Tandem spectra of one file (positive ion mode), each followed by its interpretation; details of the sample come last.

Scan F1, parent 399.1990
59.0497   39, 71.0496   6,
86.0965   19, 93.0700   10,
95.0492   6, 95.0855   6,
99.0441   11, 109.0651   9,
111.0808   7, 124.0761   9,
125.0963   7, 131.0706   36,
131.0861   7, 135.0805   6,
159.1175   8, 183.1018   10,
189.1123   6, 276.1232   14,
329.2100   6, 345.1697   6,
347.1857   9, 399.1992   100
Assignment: Small ions: 131.0706 C6H11O3+, 86.0965 C5H12N+, 59.0497 C3H7O+. No formula scored well. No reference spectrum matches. It comes off at 3.5 min.

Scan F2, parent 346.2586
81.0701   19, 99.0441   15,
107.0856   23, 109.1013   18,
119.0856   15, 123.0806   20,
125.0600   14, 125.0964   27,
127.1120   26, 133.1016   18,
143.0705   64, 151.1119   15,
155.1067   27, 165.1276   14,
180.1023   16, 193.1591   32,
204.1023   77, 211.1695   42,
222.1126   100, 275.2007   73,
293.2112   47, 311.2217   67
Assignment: Losses from the precursor: H2O + NH3 to 311.2217. Ion C18H36NO5+, likely [M+NH4]+ of C18H32O5; structure open. It comes off at 3.5 min.

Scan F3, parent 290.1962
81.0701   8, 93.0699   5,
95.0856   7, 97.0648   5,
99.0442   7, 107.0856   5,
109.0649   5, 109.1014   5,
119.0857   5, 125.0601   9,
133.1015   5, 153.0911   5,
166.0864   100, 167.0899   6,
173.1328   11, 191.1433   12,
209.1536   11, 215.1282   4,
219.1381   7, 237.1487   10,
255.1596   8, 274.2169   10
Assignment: Ion C14H28NO5+, likely [M+NH4]+ of C14H24O5; structure open. Much of the strong signal is not assigned to this ion. It comes off at 3.5 min.

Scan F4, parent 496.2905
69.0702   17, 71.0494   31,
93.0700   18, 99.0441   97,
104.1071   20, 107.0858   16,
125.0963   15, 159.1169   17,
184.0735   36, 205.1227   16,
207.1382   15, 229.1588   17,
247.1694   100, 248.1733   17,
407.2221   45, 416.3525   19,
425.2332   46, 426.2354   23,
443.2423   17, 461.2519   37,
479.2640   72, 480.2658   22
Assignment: Losses from the precursor: NH3 to 479.2640, H2O + NH3 to 461.2519. Small ions: 104.1071 C5H14NO+, 93.0700 C7H9+, 71.0494 C4H7O+. Ranked ion formulas (unconfirmed): C26H42NO8+ 0.83. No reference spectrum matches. It comes off at 3.6 min.

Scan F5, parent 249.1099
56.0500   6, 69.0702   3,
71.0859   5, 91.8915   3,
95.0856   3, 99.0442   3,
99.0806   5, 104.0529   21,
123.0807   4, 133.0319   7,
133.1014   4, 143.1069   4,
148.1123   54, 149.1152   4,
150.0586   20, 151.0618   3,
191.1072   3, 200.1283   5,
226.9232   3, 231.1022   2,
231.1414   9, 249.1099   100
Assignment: Best ion formula, uncertain: C12H18NaO4+. This scan alone may not settle the call. It comes off at 3.6 min.

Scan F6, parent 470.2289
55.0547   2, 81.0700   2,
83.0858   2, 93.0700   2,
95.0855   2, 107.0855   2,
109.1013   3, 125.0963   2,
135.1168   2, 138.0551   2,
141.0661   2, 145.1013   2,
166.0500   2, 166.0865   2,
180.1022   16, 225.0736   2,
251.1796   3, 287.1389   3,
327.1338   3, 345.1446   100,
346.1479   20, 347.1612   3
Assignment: Ranked ion formulas (unconfirmed): C25H32N3O6+ 0.40. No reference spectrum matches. It comes off at 3.6 min.

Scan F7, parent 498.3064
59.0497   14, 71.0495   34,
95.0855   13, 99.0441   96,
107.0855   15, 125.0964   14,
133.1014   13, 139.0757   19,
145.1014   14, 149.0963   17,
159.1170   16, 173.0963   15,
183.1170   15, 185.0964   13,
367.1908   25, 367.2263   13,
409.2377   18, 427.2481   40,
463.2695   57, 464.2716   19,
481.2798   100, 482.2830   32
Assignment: Losses from the precursor: NH3 to 481.2798, H2O + NH3 to 463.2695. Ion C26H44NO8+, likely [M+NH4]+ of C26H40O8; structure open. It comes off at 3.6 min.

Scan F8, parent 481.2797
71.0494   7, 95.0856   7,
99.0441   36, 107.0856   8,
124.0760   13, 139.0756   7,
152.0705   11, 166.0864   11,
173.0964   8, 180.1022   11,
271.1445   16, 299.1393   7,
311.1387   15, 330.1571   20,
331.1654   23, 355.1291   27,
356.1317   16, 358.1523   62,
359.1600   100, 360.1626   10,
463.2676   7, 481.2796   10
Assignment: Best ion formula, uncertain: C26H41O8+. This scan alone may not settle the call. Much of the strong signal is not assigned to this ion. It comes off at 3.6 min.

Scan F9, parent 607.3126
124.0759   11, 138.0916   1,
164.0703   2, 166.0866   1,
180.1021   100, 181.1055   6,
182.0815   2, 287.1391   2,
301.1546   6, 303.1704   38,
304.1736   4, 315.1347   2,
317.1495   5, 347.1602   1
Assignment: Best ion formula, uncertain: C33H43N4O7+. Class: Tetrapyrroles and derivatives. It comes off at 3.6 min.

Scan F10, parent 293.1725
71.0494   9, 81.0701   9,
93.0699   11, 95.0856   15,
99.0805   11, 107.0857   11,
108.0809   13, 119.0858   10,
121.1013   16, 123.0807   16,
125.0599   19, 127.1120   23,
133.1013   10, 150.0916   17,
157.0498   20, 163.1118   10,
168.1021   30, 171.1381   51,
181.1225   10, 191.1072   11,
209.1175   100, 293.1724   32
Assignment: Best ion formula, uncertain: C15H26NaO4+. This spectrum alone may not be enough to confirm it. It comes off at 3.6 min.

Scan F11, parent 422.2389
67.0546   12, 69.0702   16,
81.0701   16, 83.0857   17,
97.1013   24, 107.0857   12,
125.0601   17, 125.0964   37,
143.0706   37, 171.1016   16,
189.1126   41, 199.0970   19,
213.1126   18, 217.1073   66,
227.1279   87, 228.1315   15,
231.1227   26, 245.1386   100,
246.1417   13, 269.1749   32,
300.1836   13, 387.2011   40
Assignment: Losses from the precursor: H2O + NH3 to 387.2011. Best ion formula, uncertain: C19H36NO9+. It comes off at 3.6 min.

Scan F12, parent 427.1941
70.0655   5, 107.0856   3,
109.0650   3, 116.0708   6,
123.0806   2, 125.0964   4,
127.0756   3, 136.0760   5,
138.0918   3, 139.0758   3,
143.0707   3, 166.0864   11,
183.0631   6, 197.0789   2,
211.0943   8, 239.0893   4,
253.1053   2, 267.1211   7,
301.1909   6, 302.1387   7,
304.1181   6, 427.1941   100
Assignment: Small ions: 136.0760 C8H10NO+, 116.0708 C5H10NO2+, 70.0655 C4H8N+. No formula scored well. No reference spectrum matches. It comes off at 3.6 min.

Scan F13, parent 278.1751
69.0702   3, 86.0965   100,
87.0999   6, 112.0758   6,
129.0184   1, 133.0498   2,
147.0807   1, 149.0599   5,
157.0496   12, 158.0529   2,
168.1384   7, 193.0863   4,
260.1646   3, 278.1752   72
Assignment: Likely O=C(CCCCc1ccc(O)c(O)c1)N1CCCCC1 (C16H23NO3, [M+H]+). Class: Piperidines. It comes off at 3.7 min.
Possible structures for C16H23NO3 [M+H]+ (probability): O=C(CCCCc1ccc(O)c(O)c1)N1CCCCC1: 80%; other: 20%

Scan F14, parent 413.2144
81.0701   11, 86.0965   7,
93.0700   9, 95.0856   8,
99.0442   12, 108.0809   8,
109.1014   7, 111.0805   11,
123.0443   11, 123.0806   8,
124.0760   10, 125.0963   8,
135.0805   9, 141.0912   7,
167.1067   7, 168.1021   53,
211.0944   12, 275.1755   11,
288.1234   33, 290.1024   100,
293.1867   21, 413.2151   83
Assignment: Best ion formula, uncertain: C19H34NaO8+. This scan alone may not settle the call. It comes off at 3.7 min.

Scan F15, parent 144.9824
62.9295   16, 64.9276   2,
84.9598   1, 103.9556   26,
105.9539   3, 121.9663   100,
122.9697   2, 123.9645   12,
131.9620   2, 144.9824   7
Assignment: Likely inorganic or metal-containing ion. It comes off at 3.7 min.

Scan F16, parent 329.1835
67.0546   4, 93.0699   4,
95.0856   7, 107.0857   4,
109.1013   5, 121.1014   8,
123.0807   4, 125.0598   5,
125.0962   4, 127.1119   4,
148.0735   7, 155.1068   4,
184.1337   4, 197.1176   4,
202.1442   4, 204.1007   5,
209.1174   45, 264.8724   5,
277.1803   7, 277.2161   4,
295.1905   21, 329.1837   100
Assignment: Best ion formula, uncertain: C17H26N2NaO3+. This ion alone may not settle the call. It comes off at 3.7 min.

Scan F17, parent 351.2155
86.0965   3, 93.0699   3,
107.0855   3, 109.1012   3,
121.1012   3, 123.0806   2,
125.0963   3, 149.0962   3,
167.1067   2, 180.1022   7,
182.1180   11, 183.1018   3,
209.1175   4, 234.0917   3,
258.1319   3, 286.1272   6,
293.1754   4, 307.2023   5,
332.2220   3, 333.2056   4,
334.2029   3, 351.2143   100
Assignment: Losses from the precursor: H2O to 333.2056. Small ions: 121.1012 C9H13+, 109.1012 C8H13+, 86.0965 C5H12N+. No formula scored well. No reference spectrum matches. It comes off at 3.7 min.

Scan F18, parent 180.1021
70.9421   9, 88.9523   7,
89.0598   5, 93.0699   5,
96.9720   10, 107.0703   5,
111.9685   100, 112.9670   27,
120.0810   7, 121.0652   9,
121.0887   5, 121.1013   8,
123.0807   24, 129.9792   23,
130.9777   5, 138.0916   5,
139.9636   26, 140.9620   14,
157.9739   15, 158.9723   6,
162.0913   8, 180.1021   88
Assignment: Best ion formula, uncertain: C10H14NO2+. Much of the strong signal is not assigned to this ion. It comes off at 3.7 min.

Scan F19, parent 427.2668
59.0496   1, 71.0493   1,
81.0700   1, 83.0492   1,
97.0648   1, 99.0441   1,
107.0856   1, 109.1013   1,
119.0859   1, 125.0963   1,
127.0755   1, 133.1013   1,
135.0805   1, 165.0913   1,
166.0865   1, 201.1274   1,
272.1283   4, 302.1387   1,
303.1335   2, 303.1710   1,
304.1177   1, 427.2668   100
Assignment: Best ion formula, uncertain: C21H40NaO7+. This ion alone may not settle the call. It comes off at 3.7 min.

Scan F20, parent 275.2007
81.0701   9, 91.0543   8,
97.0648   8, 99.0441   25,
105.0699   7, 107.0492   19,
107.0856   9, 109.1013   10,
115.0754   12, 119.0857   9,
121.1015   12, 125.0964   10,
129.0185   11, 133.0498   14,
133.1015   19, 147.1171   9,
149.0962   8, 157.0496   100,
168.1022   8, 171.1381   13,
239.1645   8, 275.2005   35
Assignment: Composition C18H27O2+; not identified further. This ion alone may not settle the call. It comes off at 3.7 min.

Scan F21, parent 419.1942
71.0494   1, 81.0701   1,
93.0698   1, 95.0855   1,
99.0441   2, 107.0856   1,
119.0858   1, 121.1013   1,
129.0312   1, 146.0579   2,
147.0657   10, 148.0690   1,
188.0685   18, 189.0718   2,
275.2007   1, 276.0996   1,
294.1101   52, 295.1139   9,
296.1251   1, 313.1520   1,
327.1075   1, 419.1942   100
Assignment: Best ion formula, uncertain: C23H28N2NaO4+. It comes off at 3.7 min.

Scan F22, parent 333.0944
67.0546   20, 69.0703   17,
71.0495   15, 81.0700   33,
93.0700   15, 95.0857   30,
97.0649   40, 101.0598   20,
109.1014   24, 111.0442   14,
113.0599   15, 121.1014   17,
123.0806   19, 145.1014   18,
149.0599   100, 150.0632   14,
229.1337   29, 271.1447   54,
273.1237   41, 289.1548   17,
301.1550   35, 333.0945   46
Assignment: Small ions: 109.1014 C8H13+, 95.0857 C7H11+, 81.0700 C6H9+. No formula scored well. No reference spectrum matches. It comes off at 3.7 min.

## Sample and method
Sample origin: Homo sapiens
MS platform: Q Exactive
Study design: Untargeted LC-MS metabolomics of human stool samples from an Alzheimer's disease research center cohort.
Sample: material: stool
Project: U19 Stanford ADRC Samples
